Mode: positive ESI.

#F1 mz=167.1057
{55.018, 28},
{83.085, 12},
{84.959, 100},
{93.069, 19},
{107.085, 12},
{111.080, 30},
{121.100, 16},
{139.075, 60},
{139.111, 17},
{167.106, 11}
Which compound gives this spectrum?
Composition C10H15O2+; not identified further. Confidence 0.99. RT = 345 s.
Peaks: 55.018: C3H3O+ loss of C7H12O; 83.085: C6H11+ loss of C4H4O2; 93.069: C7H9+ loss of C3H6O2; 107.085: C8H11+ loss of C2H4O2; 111.080: C7H11O+ loss of C3H4O; 139.075: C8H11O2+ loss of C2H4; 139.111: C9H15O+ loss of CO; 167.106: C10H15O2+ precursor

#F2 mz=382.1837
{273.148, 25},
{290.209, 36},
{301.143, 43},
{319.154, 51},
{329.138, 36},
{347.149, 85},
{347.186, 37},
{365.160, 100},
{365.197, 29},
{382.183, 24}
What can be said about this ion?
Composition C19H28NO7+; not identified further. This scan alone may not settle the call. RT = 348 s

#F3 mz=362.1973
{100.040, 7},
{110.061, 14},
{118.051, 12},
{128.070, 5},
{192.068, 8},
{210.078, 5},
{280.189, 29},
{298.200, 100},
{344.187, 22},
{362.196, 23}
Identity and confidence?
Neutral losses: H2O to 344.187. Fragments with one fitting formula: 128.070 C6H10NO2+. Tentative formulas, best first: C17H32NO5S+ 0.34. RT = 350 s

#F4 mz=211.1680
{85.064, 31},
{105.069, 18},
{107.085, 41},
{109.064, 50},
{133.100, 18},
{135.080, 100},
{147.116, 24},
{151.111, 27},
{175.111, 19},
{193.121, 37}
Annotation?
C13H23O2+; most likely C13H22O2 as [M+H]+. No structure assigned. Confidence 0.79. RT = 355 s.
Peaks: 85.064: C5H9O+ loss of C8H14O; 105.069: C8H9+ loss of C5H14O2; 107.085: C8H11+ loss of C5H12O2; 109.064: C7H9O+ loss of C6H14O; 133.100: C10H13+ loss of C3H10O2; 147.116: C11H15+ loss of C2H8O2; 151.111: C10H15O+ loss of C3H8O

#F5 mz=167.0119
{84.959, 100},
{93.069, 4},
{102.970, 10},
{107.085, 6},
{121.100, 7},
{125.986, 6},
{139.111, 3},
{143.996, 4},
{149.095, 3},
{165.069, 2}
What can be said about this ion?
Reads as calcium adduct ion (CaC5H7N2O2+). Confidence 0.76. RT = 367 s

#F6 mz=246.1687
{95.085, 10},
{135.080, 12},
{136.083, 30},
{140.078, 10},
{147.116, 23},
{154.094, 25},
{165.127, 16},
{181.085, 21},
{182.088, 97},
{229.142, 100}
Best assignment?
C12H24NO4+; most likely C12H20O4 as [M+NH4]+. No structure assigned. Some main peaks are unassigned, so the spectrum may be mixed. RT = 379 s

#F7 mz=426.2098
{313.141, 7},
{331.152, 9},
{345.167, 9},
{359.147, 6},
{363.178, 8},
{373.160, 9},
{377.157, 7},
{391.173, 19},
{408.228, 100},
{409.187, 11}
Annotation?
C21H32NO8+; most likely C21H28O8 as [M+NH4]+. No structure assigned. Some main peaks are unassigned, so the spectrum may be mixed. RT = 380 s

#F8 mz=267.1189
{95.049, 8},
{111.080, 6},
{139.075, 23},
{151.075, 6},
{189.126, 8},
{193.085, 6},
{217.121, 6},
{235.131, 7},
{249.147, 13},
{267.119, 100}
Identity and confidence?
Best ion formula, uncertain: C12H20NaO5+. Confidence 0.61. RT = 381 s.
Peaks: 95.049: C6H7O+ loss of C6H13NaO4; 111.080: C7H11O+ loss of C5H9NaO4; 139.075: C8H11O2+ loss of C4H9NaO3; 151.075: C9H11O2+ loss of C3H9NaO3; 193.085: C11H13O3+ loss of CH7NaO2; 267.119: C12H20NaO5+ precursor

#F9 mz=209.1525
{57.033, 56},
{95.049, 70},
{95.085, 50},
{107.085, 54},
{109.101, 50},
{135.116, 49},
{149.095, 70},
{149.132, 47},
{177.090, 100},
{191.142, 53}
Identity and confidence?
Composition C13H21O2+; not identified further. Confidence 1.00. RT = 386 s.
Peaks: 57.033: C3H5O+ loss of C10H16O; 95.049: C6H7O+ loss of C7H14O; 95.085: C7H11+ loss of C6H10O2; 107.085: C8H11+ loss of C5H10O2; 109.101: C8H13+ loss of C5H8O2; 135.116: C10H15+ loss of C3H6O2; 149.095: C10H13O+ loss of C3H8O; 149.132: C11H17+ loss of C2H4O2; 191.142: C13H19O+ loss of H2O

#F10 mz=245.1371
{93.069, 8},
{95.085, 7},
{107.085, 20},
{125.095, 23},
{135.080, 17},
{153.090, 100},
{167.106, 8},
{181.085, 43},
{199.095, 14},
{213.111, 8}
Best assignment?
[M+H]+ of C12H20O5; a weak lead is dimethyl 4-oxodecanedioate, COC(=O)CCCCCC(=O)CCC(=O)OC or something close to it. Confidence 0.52. RT = 394 s.
Peaks: 93.069: C7H9+ loss of C5H12O5; 95.085: C7H11+ loss of C5H10O5; 107.085: C8H11+ loss of C4H10O5; 125.095: C8H13O+ loss of C4H8O4; 135.080: C9H11O+ loss of C3H10O4; 153.090: C9H13O2+ loss of C3H8O3; 167.106: C10H15O2+ loss of C2H6O3; 181.085: C10H13O3+ loss of C2H8O2; 199.095: C10H15O4+ loss of C2H6O; 213.111: C11H17O4+ loss of CH4O
Chance of each structure for C12H20O5 [M+H]+: dimethyl 4-oxodecanedioate, COC(=O)CCCCCC(=O)CCC(=O)OC 38%; dimethyl 5-oxodecanedioate, COC(=O)CCCCC(=O)CCCC(=O)OC 4%; dimethyl 2-(3-oxobutyl)hexanedioate, COC(=O)CCCC(CCC(C)=O)C(=O)OC 3%; not listed 55%

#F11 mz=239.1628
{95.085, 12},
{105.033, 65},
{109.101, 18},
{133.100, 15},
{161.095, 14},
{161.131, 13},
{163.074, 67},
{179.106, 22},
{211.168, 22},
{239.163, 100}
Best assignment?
Composition C14H23O3+; not identified further. Confidence 1.00. RT = 400 s.
Peaks: 95.085: C7H11+ loss of C7H12O3; 105.033: C7H5O+ loss of C7H18O2; 109.101: C8H13+ loss of C6H10O3; 133.100: C10H13+ loss of C4H10O3; 161.095: C11H13O+ loss of C3H10O2; 161.131: C12H17+ loss of C2H6O3; 179.106: C11H15O2+ loss of C3H8O; 211.168: C13H23O2+ loss of CO; 239.163: C14H23O3+ precursor

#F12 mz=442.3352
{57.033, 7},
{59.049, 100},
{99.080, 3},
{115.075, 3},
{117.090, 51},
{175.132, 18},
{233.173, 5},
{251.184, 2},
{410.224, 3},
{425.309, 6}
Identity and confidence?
Likely PPG (7), CC(O)COC(C)COC(C)COC(C)COC(C)COC(C)COC(C)CO (C21H44O8, [M+NH4]+). Confidence 0.86. RT = 405 s.
Peaks: 57.033: C3H5O+; 59.049: C3H7O+; 117.090: C6H13O2+; 175.132: C9H19O3+; 233.173: C12H25O4+; 425.309: C21H45O8+ loss of NH3
Chance of each structure for C21H44O8 [M+NH4]+: PPG (7), CC(O)COC(C)COC(C)COC(C)COC(C)COC(C)COC(C)CO 86%; CC(O)COCC(C)OCC(C)OCC(C)OCC(C)OCC(C)OCC(C)O 3%; not listed 11%

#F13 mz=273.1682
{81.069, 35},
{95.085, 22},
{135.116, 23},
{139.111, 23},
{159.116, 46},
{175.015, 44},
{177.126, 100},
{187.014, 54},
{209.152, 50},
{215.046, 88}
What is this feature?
C14H25O5+; most likely C14H24O5 as [M+H]+. No structure assigned. Confidence 0.84. RT = 409 s.
Peaks: 81.069: C6H9+ loss of C8H16O5; 95.085: C7H11+ loss of C7H14O5; 135.116: C10H15+ loss of C4H10O5; 139.111: C9H15O+ loss of C5H10O4; 159.116: C12H15+ loss of C2H10O5; 177.126: C12H17O+ loss of C2H8O4; 209.152: C13H21O2+ loss of CH2O2 + H2O

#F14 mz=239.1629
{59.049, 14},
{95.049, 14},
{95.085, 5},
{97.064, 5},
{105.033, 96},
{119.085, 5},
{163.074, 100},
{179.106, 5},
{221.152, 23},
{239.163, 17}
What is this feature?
C14H23O3+; most likely C14H22O3 as [M+H]+. No structure assigned. Confidence 0.82. RT = 412 s.
Peaks: 59.049: C3H7O+ loss of C11H16O2; 95.049: C6H7O+ loss of C8H16O2; 95.085: C7H11+ loss of C7H12O3; 97.064: C6H9O+ loss of C8H14O2; 105.033: C7H5O+ loss of C7H18O2; 119.085: C9H11+ loss of C5H12O3; 179.106: C11H15O2+ loss of C3H8O; 221.152: C14H21O2+ loss of H2O; 239.163: C14H23O3+ precursor

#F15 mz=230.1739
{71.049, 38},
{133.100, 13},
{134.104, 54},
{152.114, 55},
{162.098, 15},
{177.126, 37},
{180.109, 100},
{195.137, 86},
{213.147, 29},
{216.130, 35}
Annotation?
C12H24NO3+; most likely C12H20O3 as [M+NH4]+. No structure assigned. RT = 413 s

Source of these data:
Listed for the study as a whole: environmental samples, Synechococcus
Instrument: Q Exactive Plus
Preparation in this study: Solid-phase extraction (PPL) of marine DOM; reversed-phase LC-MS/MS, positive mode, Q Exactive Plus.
Method: positive mode MS2, Q Exactive Plus
Material: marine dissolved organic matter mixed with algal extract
Data set: DOM Inter-Laboratory-LCMS-2021-Lab030
